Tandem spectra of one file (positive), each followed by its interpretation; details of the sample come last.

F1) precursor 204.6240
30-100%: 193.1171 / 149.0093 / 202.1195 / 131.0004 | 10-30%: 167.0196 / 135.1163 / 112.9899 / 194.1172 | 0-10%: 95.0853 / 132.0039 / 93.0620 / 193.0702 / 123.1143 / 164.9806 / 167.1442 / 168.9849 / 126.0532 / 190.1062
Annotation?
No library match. No formula scored well. Eluted at 8.7 min.

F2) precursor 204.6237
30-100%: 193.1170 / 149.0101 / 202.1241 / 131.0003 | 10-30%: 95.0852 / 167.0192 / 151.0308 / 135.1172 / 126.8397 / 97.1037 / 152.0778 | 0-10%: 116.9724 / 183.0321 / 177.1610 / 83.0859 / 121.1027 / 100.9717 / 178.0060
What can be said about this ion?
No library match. No formula scored well. Eluted at 8.7 min.

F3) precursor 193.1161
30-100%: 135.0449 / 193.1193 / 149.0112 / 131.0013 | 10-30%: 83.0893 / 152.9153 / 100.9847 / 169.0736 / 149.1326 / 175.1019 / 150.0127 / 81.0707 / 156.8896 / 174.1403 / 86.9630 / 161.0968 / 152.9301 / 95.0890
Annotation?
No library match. No formula scored well. Eluted at 8.7 min.

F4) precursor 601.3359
30-100%: 341.3044 [C21H41O3+] | 10-30%: 583.3210 [C27H52O11P+ loss of H2O] / 342.3106 / 417.3341 | 0-10%: 584.3224 / 98.9846 [H4O4P+] / 341.2473 / 335.0757 [C9H20O11P+] / 106.0477 / 155.0076 / 565.3094 [C27H50O10P+ loss of 2 H2O] / 599.3696 / 123.1196 / 261.0322 / 294.0266 / 137.1331 [C10H17+] / 173.0180 / 321.2533 [C17H38O3P+]
Which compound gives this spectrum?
Likely the lipid LPI 18:0 (C27H53O12P, [M+H]+). Confidence 0.74. Eluted at 8.7 min.

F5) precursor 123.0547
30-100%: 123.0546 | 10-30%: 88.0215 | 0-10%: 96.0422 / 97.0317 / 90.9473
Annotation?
C6H7N2O+; most likely C6H6N2O as [M+H]+. No structure assigned. Eluted at 8.8 min.

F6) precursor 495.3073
30-100%: 155.0087 [C3H8O5P+] / 229.0454 [C6H14O7P+] / 495.3123 | 10-30%: 173.0177 / 327.2870 [C20H39O3+] / 247.0534 / 95.0854 [C7H11+] | 0-10%: 452.3242 / 475.3801 / 493.3470 / 421.2618 / 151.1455 / 98.9820 / 331.6555 / 478.3436 / 177.0865 / 323.2922 [C21H39O2+] / 329.2008
What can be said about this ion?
Tentatively the lipid LPG 18:0 (C24H49O9P, [M+H-H2O]+). A better scan would help confirm this. Confidence 0.66. Eluted at 8.8 min.

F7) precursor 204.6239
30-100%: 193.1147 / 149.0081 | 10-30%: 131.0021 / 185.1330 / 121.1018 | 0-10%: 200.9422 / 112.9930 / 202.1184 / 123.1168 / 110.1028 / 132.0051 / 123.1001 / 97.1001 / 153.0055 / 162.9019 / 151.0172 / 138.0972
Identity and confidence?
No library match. No formula scored well. Eluted at 8.8 min.

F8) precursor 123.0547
30-100%: 123.0554 [C6H7N2O+ precursor] | 10-30%: 79.0191 [C5H3O+ loss of CH4N2] | 0-10%: 88.0241 / 99.9467
Identity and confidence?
Tentative composition C6H7N2O+. Confidence 0.59. Eluted at 8.8 min.

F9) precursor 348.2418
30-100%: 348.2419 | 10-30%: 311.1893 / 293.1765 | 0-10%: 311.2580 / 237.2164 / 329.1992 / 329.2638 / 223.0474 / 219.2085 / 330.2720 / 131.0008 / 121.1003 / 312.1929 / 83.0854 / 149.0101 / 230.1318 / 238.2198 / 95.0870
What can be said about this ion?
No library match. No formula scored well. By mass alone: 83.0854 C6H11+. Eluted at 8.8 min.

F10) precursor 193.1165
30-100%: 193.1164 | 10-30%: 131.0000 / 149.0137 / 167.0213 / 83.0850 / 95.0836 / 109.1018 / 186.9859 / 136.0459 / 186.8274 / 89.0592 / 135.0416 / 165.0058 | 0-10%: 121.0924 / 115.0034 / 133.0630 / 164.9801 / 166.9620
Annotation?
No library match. No formula scored well. By mass alone: 89.0592 C4H9O2+. Possible markers: 89.0592 (polyethylene glycol unit). Eluted at 8.8 min.

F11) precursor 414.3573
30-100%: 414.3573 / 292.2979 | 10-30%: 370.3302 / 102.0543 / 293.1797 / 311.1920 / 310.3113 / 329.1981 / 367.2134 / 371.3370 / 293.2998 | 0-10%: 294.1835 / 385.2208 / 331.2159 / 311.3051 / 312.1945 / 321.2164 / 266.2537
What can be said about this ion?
Tentative composition C24H48NO4+. Eluted at 8.8 min.

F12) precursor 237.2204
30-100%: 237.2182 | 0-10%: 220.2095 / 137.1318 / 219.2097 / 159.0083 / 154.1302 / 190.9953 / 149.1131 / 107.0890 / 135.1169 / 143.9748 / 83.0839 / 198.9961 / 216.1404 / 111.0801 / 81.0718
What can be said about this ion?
C16H29O+; most likely C16H28O as [M+H]+. No structure assigned. Eluted at 8.8 min.

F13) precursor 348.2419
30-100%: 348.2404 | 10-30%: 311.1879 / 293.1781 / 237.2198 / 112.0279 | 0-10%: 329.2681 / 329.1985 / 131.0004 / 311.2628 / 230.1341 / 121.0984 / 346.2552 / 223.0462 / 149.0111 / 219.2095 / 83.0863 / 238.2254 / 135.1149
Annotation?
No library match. No formula scored well. By mass alone: 83.0863 C6H11+. Eluted at 8.8 min.

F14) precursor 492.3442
30-100%: 492.3441 [C27H51KNO4+ precursor] / 320.3309 [C22H42N+] / 355.3192 [C22H43O3+] | 10-30%: 155.0083 | 0-10%: 338.3337 / 418.3097 [C24H45KNO2+ loss of C3H6O2] / 478.3286 [C26H49KNO4+ loss of CH2] / 229.0459 / 247.0593 / 321.3310 / 111.1155 [C8H15+] / 98.9853 [C2H4KO2+] / 142.0228 / 474.3375 / 351.2509 [C21H35O4+] / 123.1151 [C9H15+] / 173.0155 / 83.0866 [C6H11+]
What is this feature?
Tentatively the lipid CAR 20:1 (C27H51NO4, [M+K]+). Another ion of the same compound would help confirm this. Confidence 0.59. Eluted at 8.8 min.

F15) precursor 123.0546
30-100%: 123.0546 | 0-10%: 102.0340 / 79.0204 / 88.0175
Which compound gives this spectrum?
Tentative composition C6H7N2O+. Eluted at 8.8 min.

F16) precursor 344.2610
30-100%: 344.2602 [C19H38NO2S+ precursor] | 10-30%: 240.2670 [C16H34N+] | 0-10%: 327.2327 [C19H35O2S+ loss of NH3] / 81.0701 [C6H9+] / 299.2588 / 76.0217 [C2H6NS+] / 319.7289 / 342.2592 / 327.0795 / 207.1275 / 227.1232 / 298.2553 [C18H36NS+ loss of CH2O2] / 102.0427 / 243.1389 [C13H23O2S+] / 83.0849 [C6H11+] / 95.0847 [C7H11+] / 203.0065 / 212.9362
Annotation?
Tentative composition C19H38NO2S+. A better scan would help confirm this. Confidence 0.73. Eluted at 8.8 min.

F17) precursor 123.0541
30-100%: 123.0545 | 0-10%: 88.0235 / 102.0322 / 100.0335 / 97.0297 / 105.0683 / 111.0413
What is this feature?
Tentative composition C6H7N2O+. Eluted at 8.9 min.

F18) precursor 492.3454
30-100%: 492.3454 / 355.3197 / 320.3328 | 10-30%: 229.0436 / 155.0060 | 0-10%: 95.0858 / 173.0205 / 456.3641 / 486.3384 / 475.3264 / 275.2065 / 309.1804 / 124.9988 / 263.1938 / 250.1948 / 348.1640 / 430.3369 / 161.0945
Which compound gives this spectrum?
Tentative composition C25H51NO6P+. A better scan would help confirm this. Eluted at 8.9 min.

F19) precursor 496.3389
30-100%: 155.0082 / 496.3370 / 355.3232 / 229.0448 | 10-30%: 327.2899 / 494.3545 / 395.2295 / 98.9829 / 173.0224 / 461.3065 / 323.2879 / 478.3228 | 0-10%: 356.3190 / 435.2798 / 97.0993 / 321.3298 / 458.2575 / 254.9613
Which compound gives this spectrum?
Ion formula C24H51NO7P+; adduct and structure open. A better scan would help confirm this. Eluted at 8.9 min.

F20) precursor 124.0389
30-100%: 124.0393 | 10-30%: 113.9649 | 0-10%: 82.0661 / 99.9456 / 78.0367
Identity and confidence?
Tentative composition C6H6NO2+. Eluted at 8.9 min.

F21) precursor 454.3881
30-100%: 454.3883 [C27H52NO4+ precursor] | 10-30%: 85.0285 [C4H5O2+] | 0-10%: 144.1033 / 135.1150 [C10H15+] / 227.1321 / 395.3154 [C24H43O4+ loss of C3H9N] / 111.1152 [C8H15+] / 341.1084 / 209.1896 [C14H25O+] / 325.2372 [C19H33O4+] / 399.3067 / 437.3074 / 199.0982 / 407.2552 / 155.0108 / 291.2298 / 403.2079 / 142.1534
Annotation?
Tentative composition C27H52NO4+. Confidence 0.82. Eluted at 8.9 min.

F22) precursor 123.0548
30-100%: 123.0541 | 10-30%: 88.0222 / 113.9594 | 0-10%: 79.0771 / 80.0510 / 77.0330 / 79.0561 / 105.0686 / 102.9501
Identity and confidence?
Tentative composition C6H7N2O+. Eluted at 8.9 min.

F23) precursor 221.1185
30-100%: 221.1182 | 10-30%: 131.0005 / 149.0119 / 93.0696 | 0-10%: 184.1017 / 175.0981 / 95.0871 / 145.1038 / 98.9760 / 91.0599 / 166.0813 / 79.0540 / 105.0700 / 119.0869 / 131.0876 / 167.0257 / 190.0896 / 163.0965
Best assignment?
Tentative composition C13H17O3+. Possibly formed in the source. Eluted at 8.9 min.

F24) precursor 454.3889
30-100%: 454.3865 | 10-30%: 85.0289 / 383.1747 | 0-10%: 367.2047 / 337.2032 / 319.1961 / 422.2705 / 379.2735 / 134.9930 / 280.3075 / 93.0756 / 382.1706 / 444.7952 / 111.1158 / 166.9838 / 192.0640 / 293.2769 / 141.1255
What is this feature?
Ion formula C27H52NO4+; adduct and structure open. A better scan would help confirm this. Eluted at 8.9 min.

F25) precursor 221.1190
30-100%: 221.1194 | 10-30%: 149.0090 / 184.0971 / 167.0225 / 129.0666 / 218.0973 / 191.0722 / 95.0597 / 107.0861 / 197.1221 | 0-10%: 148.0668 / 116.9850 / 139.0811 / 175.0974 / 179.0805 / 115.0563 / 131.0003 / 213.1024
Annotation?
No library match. No formula scored well. By mass alone: 107.0861 C8H11+. Eluted at 9.0 min.

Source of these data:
Species: Mus musculus
Mass spectrometer: maXis
This injection: treatment: high-fat diet; material: feces; strain: C57Bl/6; genotype: wild type; method: reverse phase C18, ESI positive, maXis Impact HD; time: 6 months; health: NASH, obesity; extract: ethanol-water (9:1); antibiotics: none
Study: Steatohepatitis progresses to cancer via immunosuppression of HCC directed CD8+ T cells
